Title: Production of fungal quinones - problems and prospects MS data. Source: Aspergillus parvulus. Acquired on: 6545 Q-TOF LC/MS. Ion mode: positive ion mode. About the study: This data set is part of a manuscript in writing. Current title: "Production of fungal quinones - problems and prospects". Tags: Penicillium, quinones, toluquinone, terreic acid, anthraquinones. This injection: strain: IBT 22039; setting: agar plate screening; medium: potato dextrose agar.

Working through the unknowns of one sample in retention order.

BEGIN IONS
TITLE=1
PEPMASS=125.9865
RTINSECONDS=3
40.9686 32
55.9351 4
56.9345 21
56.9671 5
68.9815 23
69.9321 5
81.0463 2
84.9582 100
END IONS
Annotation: Likely inorganic or metal-containing ion. (p = 0.80)

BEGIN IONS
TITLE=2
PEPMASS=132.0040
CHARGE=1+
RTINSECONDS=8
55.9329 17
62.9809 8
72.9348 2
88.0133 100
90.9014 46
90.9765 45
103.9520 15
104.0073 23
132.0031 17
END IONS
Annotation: Likely inorganic or metal-containing ion. This scan alone may not settle the call. (p = 0.75)

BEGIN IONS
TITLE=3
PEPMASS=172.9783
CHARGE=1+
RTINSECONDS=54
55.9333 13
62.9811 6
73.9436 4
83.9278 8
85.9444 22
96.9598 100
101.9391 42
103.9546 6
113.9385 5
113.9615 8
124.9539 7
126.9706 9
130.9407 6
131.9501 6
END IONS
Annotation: Likely inorganic or metal-containing ion. (p = 0.80)

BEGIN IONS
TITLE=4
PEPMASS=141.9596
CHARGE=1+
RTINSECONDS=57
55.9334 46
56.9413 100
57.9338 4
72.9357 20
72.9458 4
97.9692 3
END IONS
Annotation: Likely inorganic or metal-containing ion. (p = 0.80)

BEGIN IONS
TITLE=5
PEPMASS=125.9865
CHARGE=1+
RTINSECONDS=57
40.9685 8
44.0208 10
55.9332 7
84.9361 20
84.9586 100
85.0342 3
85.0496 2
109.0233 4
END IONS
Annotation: Likely inorganic or metal-containing ion. (p = 0.80)

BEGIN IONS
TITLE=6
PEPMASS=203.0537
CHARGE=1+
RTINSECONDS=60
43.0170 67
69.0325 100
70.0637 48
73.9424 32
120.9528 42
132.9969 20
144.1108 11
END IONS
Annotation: Fragments with one fitting formula: 43.0170 C2H3O+.

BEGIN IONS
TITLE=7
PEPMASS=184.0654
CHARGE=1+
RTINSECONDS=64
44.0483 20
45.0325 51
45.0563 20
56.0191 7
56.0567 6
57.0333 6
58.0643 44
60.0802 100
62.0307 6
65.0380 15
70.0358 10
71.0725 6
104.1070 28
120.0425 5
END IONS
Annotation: Likely choline sulfate, C[N+](C)(C)CCOS(=O)(=O)[O-] (C5H14NO4S, [M]+). Class: Organic sulfuric acids and derivatives. (p = 0.81).
Candidates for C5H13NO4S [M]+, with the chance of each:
choline sulfate, C[N+](C)(C)CCOS(=O)(=O)[O-] (0.81)
other (0.19)
Fragment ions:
m/z 104.1070 C5H14NO+ choline
m/z 65.0380 C5H5+
m/z 60.0802 C3H10N+ protonated trimethylamine
m/z 58.0643 C3H8N+ dimethyliminium
m/z 57.0333 C3H5O+
m/z 45.0325 C2H5O+
m/z 44.0483 C2H6N+

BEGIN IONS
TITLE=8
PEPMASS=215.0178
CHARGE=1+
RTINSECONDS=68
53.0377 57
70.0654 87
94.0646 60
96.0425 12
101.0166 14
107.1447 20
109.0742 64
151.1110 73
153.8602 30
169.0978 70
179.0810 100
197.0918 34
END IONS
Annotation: Fragments with one fitting formula: 53.0377 C4H5+.

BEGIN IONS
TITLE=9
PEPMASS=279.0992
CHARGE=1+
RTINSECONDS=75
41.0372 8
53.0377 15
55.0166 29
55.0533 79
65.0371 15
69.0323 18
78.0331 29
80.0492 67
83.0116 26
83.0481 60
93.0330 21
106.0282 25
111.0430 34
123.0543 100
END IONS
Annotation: Ion formula probably C13H15N2O5+. (p = 0.59).
Fragment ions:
m/z 123.0543 C6H7N2O+
m/z 111.0430 C6H7O2+
m/z 106.0282 C6H4NO+
m/z 93.0330 C6H5O+
m/z 83.0481 C5H7O+
m/z 83.0116 C4H3O2+
m/z 80.0492 C5H6N+
m/z 78.0331 C5H4N+
m/z 69.0323 C4H5O+
m/z 55.0533 C4H7+
m/z 55.0166 C3H3O+
m/z 53.0377 C4H5+

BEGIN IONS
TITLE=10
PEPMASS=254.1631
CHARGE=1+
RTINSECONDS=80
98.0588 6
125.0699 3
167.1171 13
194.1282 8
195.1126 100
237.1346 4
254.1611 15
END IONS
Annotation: Tentatively Verpacamide A, NC(N)=NCCCC1NC(=O)C2CCCN2C1=O or a related isomer (C11H19N5O2, [M+H]+). Class: Carboxylic acids and derivatives. (p = 0.60).
Candidates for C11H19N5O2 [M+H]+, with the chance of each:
Verpacamide A, NC(N)=NCCCC1NC(=O)C2CCCN2C1=O (0.60)
other (0.40)
Fragment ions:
m/z 254.1611 C11H20N5O2+ precursor
m/z 195.1126 C10H15N2O2+
m/z 194.1282 C10H16N3O+
m/z 167.1171 C9H15N2O+
m/z 98.0588 C5H8NO+

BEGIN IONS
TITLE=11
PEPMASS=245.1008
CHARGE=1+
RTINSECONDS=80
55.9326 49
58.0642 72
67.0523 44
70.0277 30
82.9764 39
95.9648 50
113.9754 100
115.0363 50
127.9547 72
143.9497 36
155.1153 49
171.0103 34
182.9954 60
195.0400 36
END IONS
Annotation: Fragments with one fitting formula: 70.0277 C3H4NO+, 58.0642 C3H8N+.

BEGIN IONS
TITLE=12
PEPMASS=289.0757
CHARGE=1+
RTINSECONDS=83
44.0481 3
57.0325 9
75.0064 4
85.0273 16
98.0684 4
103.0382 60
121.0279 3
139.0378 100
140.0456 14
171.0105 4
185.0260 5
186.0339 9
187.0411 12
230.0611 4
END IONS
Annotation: Fragments with one fitting formula: 85.0273 C4H5O2+, 57.0325 C3H5O+.

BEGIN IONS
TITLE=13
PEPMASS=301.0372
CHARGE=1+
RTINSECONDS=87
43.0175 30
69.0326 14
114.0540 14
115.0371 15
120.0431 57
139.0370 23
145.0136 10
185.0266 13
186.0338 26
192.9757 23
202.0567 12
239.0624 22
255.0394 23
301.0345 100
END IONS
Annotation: Composition C10H14NaO7S+; not identified further. Another ion of the same compound would help confirm this.

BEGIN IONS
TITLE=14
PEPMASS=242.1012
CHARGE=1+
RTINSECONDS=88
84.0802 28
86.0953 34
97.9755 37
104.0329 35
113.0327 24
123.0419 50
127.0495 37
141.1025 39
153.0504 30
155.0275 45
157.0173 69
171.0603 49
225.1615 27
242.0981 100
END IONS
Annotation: Composition C9H17NNaO5+; not identified further. This scan alone may not settle the call.

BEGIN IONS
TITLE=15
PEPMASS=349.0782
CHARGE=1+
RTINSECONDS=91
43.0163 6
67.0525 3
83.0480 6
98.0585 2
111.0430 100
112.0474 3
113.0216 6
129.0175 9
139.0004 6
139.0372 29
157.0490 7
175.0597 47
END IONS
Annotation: Ion formula probably C13H17O11+. (p = 0.87).
Fragment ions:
m/z 175.0597 C7H11O5+
m/z 157.0490 C7H9O4+
m/z 139.0372 C7H7O3+
m/z 129.0175 C5H5O4+
m/z 113.0216 C5H5O3+
m/z 111.0430 C6H7O2+
m/z 83.0480 C5H7O+

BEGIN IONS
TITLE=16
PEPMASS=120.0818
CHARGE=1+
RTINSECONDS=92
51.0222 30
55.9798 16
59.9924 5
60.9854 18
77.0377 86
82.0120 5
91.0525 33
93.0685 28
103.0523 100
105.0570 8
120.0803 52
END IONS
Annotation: Composition C8H10N+; not identified further. This scan alone may not settle the call.

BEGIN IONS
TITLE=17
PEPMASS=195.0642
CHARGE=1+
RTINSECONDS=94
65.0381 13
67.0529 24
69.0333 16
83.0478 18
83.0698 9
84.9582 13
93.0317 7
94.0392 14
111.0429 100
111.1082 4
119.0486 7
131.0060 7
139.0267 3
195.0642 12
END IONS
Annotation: Ion formula probably C8H12NaO4+. This scan alone may not settle the call. (p = 0.70).
Candidates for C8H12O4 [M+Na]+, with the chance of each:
Ethyl 2,4-dioxohexanoate, CCOC(=O)C(=O)CC(=O)CC (0.22)
other (0.78)
Fragment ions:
m/z 119.0486 C8H7O+
m/z 111.0429 C6H7O2+
m/z 83.0478 C5H7O+
m/z 69.0333 C4H5O+
m/z 67.0529 C5H7+
m/z 65.0381 C5H5+

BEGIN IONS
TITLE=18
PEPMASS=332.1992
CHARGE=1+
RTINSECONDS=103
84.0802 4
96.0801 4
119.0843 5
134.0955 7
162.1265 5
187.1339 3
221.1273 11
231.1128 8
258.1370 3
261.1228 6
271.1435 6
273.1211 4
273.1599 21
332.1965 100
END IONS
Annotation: Ion formula probably C18H26N3O3+. (p = 0.63).
Fragment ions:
m/z 332.1965 C18H26N3O3+ precursor
m/z 273.1211 C15H17N2O3+
m/z 271.1435 C16H19N2O2+
m/z 261.1228 C14H17N2O3+
m/z 221.1273 C12H17N2O2+
m/z 187.1339 C13H17N+•
m/z 162.1265 C11H16N+
m/z 134.0955 C9H12N+
m/z 119.0843 C9H11+
m/z 96.0801 C6H10N+
m/z 84.0802 C5H10N+

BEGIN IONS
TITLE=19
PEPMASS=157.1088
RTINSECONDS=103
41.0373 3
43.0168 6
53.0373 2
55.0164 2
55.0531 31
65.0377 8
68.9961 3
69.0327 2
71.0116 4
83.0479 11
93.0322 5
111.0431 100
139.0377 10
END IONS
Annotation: Unknown.

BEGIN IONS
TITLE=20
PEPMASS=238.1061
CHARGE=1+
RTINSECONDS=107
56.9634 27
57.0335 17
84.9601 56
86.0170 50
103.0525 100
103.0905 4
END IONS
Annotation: Ion formula probably C10H17NNaO4+. Another ion of the same compound would help confirm this. Some main peaks are unassigned, so the spectrum may be mixed.

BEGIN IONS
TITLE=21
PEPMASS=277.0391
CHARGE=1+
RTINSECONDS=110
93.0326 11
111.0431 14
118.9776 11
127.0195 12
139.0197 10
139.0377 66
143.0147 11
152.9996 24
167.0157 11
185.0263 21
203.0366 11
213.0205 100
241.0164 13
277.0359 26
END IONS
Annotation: Ion formula probably C10H13O7S+. (p = 0.51).
Fragment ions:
m/z 277.0359 C10H13O7S+ precursor
m/z 213.0205 C9H9O4S+
m/z 203.0366 C8H11O4S+
m/z 185.0263 C8H9O3S+
m/z 167.0157 C8H7O2S+
m/z 152.9996 C7H5O2S+
m/z 143.0147 C6H7O2S+
m/z 139.0377 C7H7O3+
m/z 139.0197 C7H7OS+
m/z 127.0195 C6H7OS+
m/z 111.0431 C6H7O2+
m/z 93.0326 C6H5O+

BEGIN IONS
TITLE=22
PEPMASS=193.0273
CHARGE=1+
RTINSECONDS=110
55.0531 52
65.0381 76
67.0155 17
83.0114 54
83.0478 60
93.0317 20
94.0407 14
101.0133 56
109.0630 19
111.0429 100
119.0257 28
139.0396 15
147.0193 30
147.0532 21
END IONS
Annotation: Ion formula probably C7H10ClO4+. (p = 0.66).
Fragment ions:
m/z 147.0193 C6H8ClO2+
m/z 119.0257 C5H8ClO+
m/z 111.0429 C6H7O2+
m/z 94.0407 C6H6O+•
m/z 83.0478 C5H7O+
m/z 83.0114 C4H3O2+
m/z 65.0381 C5H5+
m/z 55.0531 C4H7+

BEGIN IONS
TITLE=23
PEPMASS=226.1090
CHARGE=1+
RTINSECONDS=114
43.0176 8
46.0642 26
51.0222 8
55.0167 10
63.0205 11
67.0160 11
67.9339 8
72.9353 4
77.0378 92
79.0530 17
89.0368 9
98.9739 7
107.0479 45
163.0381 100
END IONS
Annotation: Ion formula probably C11H16NO4+. (p = 0.60).
Fragment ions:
m/z 163.0381 C9H7O3+
m/z 107.0479 C7H7O+
m/z 79.0530 C6H7+
m/z 77.0378 C6H5+
m/z 55.0167 C3H3O+
m/z 51.0222 C4H3+
m/z 46.0642 C2H8N+
m/z 43.0176 C2H3O+

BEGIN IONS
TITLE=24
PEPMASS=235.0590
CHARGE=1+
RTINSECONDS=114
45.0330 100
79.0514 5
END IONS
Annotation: Likely formula C10H12O5 ([M+Na]+, ion C10H12NaO5+). Another ion of the same compound would help confirm this. (p = 0.86).
Fragment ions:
m/z 45.0330 C2H5O+

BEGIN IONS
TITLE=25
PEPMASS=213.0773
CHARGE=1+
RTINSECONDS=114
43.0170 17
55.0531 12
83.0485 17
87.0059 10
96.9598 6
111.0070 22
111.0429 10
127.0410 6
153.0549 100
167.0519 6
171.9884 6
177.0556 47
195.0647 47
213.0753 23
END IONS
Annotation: Ion formula probably C10H13O5+. This scan alone may not settle the call.

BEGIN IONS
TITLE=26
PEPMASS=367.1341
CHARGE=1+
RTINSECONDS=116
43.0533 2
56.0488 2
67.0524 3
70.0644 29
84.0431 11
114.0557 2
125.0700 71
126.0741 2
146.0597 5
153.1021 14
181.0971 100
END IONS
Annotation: Fragments with one fitting formula: 153.1021 C8H13N2O+, 84.0431 C4H6NO+, 70.0644 C4H8N+.

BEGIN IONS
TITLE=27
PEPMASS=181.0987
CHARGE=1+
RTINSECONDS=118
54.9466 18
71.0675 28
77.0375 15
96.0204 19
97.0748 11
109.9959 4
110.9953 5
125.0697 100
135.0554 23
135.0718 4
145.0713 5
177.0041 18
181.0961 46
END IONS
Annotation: Formula candidates: C9H13N2O2+ 0.33. Mass differences fit C2H6O to 135.0554. Fragments with one fitting formula: 77.0375 C6H5+.

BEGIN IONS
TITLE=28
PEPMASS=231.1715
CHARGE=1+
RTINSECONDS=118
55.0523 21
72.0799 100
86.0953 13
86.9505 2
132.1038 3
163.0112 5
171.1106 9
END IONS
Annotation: Tentatively Valylleucine, CC(C)CC(NC(=O)C(N)C(C)C)C(=O)O or a related isomer (C11H22N2O3, [M+H]+). Class: Carboxylic acids and derivatives. (p = 0.58).
Candidates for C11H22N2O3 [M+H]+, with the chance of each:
Valylleucine, CC(C)CC(NC(=O)C(N)C(C)C)C(=O)O (0.58)
ValylIsoleucine, CCC(C)C(NC(=O)C(N)C(C)C)C(=O)O (0.04)
other (0.38)
Fragment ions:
m/z 171.1106 C8H15N2O2+
m/z 86.0953 C5H12N+
m/z 72.0799 C4H10N+

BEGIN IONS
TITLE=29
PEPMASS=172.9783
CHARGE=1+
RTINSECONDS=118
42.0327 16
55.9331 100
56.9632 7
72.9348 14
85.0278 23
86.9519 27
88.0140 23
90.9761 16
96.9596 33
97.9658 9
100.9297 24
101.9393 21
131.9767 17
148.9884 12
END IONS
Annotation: Likely inorganic or metal-containing ion. (p = 0.80)
